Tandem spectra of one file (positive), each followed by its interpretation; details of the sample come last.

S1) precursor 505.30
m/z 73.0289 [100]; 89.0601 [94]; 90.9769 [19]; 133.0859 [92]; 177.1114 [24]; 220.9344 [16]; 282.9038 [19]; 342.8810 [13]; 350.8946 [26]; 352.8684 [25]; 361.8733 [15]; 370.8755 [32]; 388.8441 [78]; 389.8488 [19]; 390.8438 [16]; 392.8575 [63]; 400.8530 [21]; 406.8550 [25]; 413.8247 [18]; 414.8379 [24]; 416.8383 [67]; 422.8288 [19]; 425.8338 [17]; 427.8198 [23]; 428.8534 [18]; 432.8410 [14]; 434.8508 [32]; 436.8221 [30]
Low-mass fragments fit 89.0601 C4H9O2+, 73.0289 C3H5O2+. No confident formula. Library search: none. Eluted at 10.2 min.

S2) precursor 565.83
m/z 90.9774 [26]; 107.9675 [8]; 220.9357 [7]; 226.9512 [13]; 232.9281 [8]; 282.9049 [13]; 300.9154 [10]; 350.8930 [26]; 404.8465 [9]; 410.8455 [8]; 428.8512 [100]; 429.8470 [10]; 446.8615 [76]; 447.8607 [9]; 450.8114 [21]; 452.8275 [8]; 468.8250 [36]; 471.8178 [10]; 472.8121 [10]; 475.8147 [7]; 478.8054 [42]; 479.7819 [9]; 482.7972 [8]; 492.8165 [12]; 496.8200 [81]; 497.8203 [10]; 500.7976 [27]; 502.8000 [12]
Likely inorganic or metal-containing ion. Eluted at 10.2 min.

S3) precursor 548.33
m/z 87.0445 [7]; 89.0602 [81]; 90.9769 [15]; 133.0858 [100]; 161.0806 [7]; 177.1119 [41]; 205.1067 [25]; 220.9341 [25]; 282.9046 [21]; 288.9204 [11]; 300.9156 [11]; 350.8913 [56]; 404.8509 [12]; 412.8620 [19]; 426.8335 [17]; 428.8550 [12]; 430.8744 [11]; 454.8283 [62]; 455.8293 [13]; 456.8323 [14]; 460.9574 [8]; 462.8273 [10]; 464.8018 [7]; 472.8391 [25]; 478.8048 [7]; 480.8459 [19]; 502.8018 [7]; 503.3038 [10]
Low-mass fragments fit 89.0602 C4H9O2+, 87.0445 C4H7O2+. No confident formula. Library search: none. Eluted at 10.2 min.

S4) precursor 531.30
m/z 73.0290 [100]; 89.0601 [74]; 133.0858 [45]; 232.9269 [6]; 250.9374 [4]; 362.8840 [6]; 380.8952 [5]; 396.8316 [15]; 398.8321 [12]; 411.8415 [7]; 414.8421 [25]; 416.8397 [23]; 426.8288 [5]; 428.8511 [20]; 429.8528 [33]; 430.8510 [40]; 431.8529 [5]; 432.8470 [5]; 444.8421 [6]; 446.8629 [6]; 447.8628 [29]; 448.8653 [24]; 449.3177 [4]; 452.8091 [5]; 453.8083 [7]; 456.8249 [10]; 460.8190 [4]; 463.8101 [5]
Low-mass fragments fit 89.0601 C4H9O2+, 73.0290 C3H5O2+. No confident formula. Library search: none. Eluted at 10.3 min.

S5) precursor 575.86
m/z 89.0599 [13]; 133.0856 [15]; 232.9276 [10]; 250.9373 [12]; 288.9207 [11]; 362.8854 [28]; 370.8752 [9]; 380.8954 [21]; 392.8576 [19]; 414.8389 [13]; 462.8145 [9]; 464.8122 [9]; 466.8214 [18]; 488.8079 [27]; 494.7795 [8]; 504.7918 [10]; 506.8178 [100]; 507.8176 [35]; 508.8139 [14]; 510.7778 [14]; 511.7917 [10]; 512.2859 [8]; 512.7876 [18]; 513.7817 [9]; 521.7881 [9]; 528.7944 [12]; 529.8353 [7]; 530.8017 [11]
Likely inorganic or metal-containing ion. Eluted at 10.3 min.

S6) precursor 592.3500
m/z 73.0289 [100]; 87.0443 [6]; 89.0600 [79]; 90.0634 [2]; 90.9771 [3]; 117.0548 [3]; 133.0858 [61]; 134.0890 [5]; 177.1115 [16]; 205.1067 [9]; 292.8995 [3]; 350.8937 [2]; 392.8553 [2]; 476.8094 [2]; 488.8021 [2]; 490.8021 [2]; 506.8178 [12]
Low-mass fragments fit 89.0600 C4H9O2+, 87.0443 C4H7O2+, 73.0289 C3H5O2+. No confident formula. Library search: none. Eluted at 10.3 min.

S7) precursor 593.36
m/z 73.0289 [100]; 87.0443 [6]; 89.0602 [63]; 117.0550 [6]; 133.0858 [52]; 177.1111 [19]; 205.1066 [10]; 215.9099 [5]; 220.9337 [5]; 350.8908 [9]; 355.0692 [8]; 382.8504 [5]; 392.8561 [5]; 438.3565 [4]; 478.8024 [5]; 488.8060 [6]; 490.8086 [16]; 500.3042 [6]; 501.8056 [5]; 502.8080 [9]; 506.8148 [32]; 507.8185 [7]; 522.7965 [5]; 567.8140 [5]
Low-mass fragments fit 117.0550 C5H9O3+, 89.0602 C4H9O2+, 87.0443 C4H7O2+, 73.0289 C3H5O2+. No confident formula. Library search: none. Eluted at 10.4 min.

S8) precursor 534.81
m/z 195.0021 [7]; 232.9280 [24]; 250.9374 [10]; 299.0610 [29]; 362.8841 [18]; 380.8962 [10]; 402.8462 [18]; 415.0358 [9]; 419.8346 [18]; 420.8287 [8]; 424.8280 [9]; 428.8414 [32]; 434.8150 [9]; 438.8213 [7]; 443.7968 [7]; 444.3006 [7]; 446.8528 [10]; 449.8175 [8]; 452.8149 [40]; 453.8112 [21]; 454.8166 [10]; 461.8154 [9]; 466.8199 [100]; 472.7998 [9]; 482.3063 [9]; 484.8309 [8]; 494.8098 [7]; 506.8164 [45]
Likely inorganic or metal-containing ion. Eluted at 10.4 min.

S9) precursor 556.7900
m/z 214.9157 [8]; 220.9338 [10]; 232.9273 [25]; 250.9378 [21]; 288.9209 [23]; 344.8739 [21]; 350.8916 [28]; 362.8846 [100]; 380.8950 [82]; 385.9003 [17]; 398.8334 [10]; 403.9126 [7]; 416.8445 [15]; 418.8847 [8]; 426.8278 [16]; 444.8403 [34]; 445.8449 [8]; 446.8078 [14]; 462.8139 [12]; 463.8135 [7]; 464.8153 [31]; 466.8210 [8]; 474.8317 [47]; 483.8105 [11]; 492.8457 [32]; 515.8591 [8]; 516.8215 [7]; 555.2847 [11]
Likely inorganic or metal-containing ion. Eluted at 10.4 min.

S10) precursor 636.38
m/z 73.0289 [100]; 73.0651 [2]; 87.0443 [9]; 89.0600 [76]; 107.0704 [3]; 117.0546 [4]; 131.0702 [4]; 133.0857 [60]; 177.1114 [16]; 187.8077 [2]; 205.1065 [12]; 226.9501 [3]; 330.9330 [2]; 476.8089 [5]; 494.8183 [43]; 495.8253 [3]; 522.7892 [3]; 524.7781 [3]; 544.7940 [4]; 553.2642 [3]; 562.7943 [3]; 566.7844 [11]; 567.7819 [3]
Low-mass fragments fit 89.0600 C4H9O2+, 87.0443 C4H7O2+, 73.0289 C3H5O2+. No confident formula. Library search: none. Eluted at 10.4 min.

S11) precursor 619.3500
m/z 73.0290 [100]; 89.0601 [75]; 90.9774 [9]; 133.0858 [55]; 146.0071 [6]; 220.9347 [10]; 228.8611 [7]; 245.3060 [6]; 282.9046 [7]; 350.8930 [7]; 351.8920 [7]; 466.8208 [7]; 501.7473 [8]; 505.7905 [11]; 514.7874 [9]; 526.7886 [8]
Low-mass fragments fit 89.0601 C4H9O2+, 73.0290 C3H5O2+. No confident formula. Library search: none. Eluted at 10.4 min.

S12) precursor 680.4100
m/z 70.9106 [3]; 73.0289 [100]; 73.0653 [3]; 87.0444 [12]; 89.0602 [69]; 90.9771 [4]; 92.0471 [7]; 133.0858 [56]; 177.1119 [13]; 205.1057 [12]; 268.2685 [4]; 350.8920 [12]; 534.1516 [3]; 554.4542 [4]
Low-mass fragments fit 89.0602 C4H9O2+, 87.0444 C4H7O2+, 73.0289 C3H5O2+. No confident formula. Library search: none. Eluted at 10.5 min.

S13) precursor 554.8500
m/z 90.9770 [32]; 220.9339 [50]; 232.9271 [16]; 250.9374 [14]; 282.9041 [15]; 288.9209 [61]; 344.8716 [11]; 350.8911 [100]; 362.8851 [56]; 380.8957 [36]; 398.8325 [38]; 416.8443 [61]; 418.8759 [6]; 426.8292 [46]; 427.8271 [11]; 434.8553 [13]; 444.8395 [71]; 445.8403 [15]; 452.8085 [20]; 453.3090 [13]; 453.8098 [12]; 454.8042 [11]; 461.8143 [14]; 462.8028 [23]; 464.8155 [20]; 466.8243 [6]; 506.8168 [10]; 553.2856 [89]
Likely inorganic or metal-containing ion. Eluted at 10.5 min.

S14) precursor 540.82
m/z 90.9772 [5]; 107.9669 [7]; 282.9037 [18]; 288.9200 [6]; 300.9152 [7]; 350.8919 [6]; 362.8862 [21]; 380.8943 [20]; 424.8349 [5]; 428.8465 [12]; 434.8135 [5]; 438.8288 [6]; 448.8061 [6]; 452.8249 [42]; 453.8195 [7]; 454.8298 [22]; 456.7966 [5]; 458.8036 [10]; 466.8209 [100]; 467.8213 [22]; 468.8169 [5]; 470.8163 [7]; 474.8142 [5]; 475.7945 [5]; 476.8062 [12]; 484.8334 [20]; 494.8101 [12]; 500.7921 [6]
Likely inorganic or metal-containing ion. Eluted at 10.5 min.

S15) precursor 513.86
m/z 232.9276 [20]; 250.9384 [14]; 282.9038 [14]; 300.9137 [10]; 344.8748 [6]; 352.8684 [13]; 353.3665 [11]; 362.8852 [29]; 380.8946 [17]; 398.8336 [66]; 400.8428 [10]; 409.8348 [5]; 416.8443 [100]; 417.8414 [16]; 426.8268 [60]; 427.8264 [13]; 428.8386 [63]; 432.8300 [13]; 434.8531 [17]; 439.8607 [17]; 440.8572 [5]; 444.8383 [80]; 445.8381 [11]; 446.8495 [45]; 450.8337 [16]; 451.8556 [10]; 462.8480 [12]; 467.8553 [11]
Likely inorganic or metal-containing ion. Eluted at 10.6 min.

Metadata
Organism or sample type: Nostoc punctiforme
Instrument: Q Exactive
Preparation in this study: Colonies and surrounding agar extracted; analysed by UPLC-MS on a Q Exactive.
Run details: extract: colony and surrounding agar; genotype: pks2 knockout; strain: ATCC 29133 (PCC 73102)
Dataset: Nostoc punctiforme ATCC 29133
Accession: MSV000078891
